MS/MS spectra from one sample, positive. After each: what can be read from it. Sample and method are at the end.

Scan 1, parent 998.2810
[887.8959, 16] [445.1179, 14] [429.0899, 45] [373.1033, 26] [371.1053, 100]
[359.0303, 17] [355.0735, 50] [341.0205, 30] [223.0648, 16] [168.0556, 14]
Reads as siloxane background ion. A better scan would help confirm this. Confidence 0.93. RT 6.9 min.

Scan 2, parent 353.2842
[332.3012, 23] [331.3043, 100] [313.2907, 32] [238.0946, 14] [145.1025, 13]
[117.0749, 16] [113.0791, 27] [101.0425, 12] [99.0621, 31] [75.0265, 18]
Not annotated. RT 5.5 min.

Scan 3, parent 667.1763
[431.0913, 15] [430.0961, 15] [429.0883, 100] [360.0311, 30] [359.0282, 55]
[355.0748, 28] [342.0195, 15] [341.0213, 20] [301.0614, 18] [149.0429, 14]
Reads as siloxane background ion. A better scan would help confirm this. Confidence 0.93. RT 6.1 min.

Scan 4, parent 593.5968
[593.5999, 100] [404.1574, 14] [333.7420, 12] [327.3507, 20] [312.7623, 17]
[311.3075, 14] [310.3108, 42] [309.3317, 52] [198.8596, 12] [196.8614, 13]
Ion formula probably C38H77N2O2+. Some main peaks are unassigned, so the spectrum may be mixed. RT 6.2 min.

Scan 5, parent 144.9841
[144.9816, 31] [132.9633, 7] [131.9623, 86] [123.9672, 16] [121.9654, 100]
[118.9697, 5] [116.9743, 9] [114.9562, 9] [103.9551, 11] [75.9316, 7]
Ion formula probably C5H2N2NaS+. A better scan would help confirm this. Some main peaks are unassigned, so the spectrum may be mixed. RT 7.3 min.

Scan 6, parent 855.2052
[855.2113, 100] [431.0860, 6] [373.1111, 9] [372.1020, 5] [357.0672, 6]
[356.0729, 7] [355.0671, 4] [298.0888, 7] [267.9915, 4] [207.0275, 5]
Ion formula probably C42H40NaO18+. A better scan would help confirm this. Confidence 0.73. RT 6.8 min.

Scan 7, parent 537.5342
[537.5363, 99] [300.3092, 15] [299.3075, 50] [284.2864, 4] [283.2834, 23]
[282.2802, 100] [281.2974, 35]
[M+H]+ of C34H68N2O2; a weak lead is N-[2-(hexadecanoylamino)ethyl]hexadecanamide, CCCCCCCCCCCCCCCC(=O)NCCNC(=O)CCCCCCCCCCCCCCC or something close to it. Class: Fatty Acyls. Confidence 0.68. RT 6.1 min.
Structure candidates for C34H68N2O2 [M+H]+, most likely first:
  N-[2-(hexadecanoylamino)ethyl]hexadecanamide, CCCCCCCCCCCCCCCC(=O)NCCNC(=O)CCCCCCCCCCCCCCC 0.68
  something else 0.32
Annotated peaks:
  282.2802: C18H36NO+
  299.3075: C18H39N2O+
  537.5363: C34H69N2O2+ precursor

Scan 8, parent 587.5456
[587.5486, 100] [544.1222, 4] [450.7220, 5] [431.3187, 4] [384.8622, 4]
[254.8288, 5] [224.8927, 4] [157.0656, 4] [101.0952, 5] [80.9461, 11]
Ion formula probably C36H72N2NaO2+. Another ion of the same compound would help confirm this. RT 5.3 min.

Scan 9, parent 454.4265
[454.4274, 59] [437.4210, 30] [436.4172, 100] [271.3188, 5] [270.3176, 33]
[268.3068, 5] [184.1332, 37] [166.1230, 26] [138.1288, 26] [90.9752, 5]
[M+H]+ of C28H55NO3; a weak lead is 10-(octadecylamino)-10-oxodecanoic acid, CCCCCCCCCCCCCCCCCCNC(=O)CCCCCCCCC(=O)O or something close to it. Class: Fatty Acyls. Confidence 0.64. RT 5.9 min.
Structure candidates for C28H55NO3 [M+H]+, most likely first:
  10-(octadecylamino)-10-oxodecanoic acid, CCCCCCCCCCCCCCCCCCNC(=O)CCCCCCCCC(=O)O 0.64
  something else 0.36
Annotated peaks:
  138.1288: C9H16N+
  166.1230: C10H16NO+
  184.1332: C10H18NO2+
  436.4172: C28H54NO2+ (loss of H2O)
  454.4274: C28H56NO3+ precursor

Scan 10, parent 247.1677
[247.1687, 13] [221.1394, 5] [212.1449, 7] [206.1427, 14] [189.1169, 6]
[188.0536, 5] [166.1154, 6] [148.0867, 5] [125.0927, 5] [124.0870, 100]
Ion formula probably C12H19N6+. A better scan would help confirm this. Confidence 0.89. RT 5.8 min.
Annotated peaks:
  124.0870: C6H10N3+
  148.0867: C8H10N3+ (loss of C4H9N3)

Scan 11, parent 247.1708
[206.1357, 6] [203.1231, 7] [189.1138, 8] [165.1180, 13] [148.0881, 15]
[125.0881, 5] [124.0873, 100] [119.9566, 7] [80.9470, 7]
Ion formula probably C16H23O2+. Confidence 0.54. RT 6.5 min.

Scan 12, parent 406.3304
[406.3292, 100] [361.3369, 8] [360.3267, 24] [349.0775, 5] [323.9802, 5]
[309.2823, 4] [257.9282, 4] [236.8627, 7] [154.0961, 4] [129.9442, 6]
Ion formula probably C23H45NNaO3+. Another ion of the same compound would help confirm this. RT 5.5 min.

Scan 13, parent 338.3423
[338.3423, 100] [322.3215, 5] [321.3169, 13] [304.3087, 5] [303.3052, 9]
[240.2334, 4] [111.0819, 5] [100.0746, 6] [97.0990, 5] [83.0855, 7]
A weak lead: FA 22:1 amide, C22H43NO, [M+H]+. Confidence 0.56. RT 5.9 min.
Annotated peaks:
  83.0855: C6H11+
  97.0990: C7H13+
  100.0746: C5H10NO+
  240.2334: C15H30NO+ (loss of C7H14)
  303.3052: C22H39+ (loss of H2O + NH3)
  321.3169: C22H41O+ (loss of NH3)
  338.3423: C22H44NO+ precursor

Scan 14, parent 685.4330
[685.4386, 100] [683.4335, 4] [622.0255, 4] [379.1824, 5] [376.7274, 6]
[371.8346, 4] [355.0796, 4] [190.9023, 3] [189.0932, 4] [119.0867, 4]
Composition C42H63NaO4P+; not identified further. Another ion of the same compound would help confirm this. RT 6.3 min.

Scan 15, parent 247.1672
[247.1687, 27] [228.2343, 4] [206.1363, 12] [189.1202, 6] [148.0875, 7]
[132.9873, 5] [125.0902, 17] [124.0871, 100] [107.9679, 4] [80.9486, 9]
Ion formula probably C12H19N6+. A better scan would help confirm this. Confidence 0.86. RT 6.8 min.
Annotated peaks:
  124.0871: C6H10N3+
  148.0875: C8H10N3+ (loss of C4H9N3)

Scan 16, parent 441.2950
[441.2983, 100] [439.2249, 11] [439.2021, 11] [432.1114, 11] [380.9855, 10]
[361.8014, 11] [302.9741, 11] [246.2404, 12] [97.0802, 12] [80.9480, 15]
Composition C26H42NaO4+; not identified further. Another ion of the same compound would help confirm this. RT 6.2 min.

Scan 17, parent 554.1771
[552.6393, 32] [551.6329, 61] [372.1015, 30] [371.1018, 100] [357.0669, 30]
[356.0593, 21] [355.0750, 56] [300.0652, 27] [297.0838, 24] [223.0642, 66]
Reads as siloxane background ion. A better scan would help confirm this. Confidence 0.92. RT 5.4 min.

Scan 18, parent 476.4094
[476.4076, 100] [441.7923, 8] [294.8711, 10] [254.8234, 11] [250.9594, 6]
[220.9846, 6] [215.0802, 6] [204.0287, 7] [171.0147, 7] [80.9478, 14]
Ion formula probably C28H55NNaO3+. Another ion of the same compound would help confirm this. RT 5.9 min.

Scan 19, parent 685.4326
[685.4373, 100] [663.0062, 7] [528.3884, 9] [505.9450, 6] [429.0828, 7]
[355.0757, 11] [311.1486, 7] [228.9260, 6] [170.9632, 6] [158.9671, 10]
Ion formula probably C42H63NaO4P+. Another ion of the same compound would help confirm this. RT 7.2 min.

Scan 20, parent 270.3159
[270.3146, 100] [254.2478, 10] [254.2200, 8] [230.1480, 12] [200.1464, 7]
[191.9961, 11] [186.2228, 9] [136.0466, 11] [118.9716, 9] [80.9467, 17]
Ion formula probably C18H40N+. RT 6.9 min.

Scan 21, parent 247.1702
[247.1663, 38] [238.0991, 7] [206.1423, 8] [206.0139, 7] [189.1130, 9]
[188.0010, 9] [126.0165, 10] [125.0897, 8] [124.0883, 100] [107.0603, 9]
Ion formula probably C16H23O2+. A better scan would help confirm this. Confidence 0.76. RT 5.7 min.

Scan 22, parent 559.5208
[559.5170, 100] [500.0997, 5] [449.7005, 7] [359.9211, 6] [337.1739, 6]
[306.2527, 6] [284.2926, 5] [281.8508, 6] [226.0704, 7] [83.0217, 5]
Ion formula probably C34H68N2NaO2+. Another ion of the same compound would help confirm this. RT 6.0 min.

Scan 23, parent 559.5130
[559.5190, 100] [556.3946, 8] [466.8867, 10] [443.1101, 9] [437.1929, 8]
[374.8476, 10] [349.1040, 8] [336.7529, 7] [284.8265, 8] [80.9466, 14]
Ion formula probably C34H68N2NaO2+. Another ion of the same compound would help confirm this. RT 6.0 min.

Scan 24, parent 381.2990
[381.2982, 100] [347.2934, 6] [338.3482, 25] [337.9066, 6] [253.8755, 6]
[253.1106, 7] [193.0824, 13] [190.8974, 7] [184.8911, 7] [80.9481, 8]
Composition C21H42NaO4+; not identified further. Another ion of the same compound would help confirm this. RT 5.6 min.

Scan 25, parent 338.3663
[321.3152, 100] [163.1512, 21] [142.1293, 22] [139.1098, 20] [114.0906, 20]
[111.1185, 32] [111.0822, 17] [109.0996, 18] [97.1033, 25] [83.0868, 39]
Low-mass fragments fit 83.0868 C6H11+. RT 6.0 min.

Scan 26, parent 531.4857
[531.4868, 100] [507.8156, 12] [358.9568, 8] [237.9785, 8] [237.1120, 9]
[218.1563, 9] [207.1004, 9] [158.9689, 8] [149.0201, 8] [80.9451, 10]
Composition C32H64N2NaO2+; not identified further. Another ion of the same compound would help confirm this. RT 7.1 min.

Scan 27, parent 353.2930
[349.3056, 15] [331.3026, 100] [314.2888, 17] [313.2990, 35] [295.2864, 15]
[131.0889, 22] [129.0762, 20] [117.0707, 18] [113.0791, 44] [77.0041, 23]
Not annotated. RT 5.4 min.

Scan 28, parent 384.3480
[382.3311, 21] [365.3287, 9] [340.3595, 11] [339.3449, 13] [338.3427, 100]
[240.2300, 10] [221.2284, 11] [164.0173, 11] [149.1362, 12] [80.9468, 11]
Ion formula probably C23H46NO3+. Confidence 0.79. RT 5.5 min.
Annotated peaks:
  240.2300: C15H30NO+
  338.3427: C22H44NO+ (loss of CH2O2)
  340.3595: C22H46NO+ (loss of CO2)

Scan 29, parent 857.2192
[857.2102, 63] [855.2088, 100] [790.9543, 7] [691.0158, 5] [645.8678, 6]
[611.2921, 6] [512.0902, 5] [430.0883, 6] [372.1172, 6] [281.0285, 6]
Ion formula probably C42H40NaO18+. What was isolated is the M+2 isotope of that ion. Confidence 0.53. RT 6.9 min.

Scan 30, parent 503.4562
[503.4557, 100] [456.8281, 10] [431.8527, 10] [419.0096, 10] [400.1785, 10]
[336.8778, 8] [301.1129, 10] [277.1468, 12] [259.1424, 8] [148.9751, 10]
Composition C30H60N2NaO2+; not identified further. Another ion of the same compound would help confirm this. RT 6.5 min.

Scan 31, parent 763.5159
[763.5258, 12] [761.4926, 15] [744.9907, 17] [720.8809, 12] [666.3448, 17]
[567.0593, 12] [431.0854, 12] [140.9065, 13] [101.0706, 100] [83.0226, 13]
Low-mass fragments fit 101.0706 C4H9N2O+, 83.0226 C3H3N2O+. RT 6.4 min.

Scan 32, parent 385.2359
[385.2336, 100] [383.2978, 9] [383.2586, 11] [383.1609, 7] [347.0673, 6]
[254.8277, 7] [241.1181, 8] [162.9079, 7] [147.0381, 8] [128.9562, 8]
Ion formula probably C22H34NaO4+. Another ion of the same compound would help confirm this. RT 5.6 min.

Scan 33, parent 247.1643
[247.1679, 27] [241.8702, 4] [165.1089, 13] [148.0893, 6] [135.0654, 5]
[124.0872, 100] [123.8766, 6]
Ion formula probably C12H19N6+. A better scan would help confirm this. Confidence 0.87. RT 5.7 min.
Annotated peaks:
  124.0872: C6H10N3+
  135.0654: C6H7N4+
  247.1679: C12H19N6+ precursor

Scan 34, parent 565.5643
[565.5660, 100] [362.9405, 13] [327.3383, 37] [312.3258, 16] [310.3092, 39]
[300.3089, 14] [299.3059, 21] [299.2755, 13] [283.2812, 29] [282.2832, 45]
Composition C36H73N2O2+; not identified further. A better scan would help confirm this. RT 5.4 min.

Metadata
Sample origin: Homo sapiens
Acquired on: maXis
Run type: standard
Project: DrugMetabolism
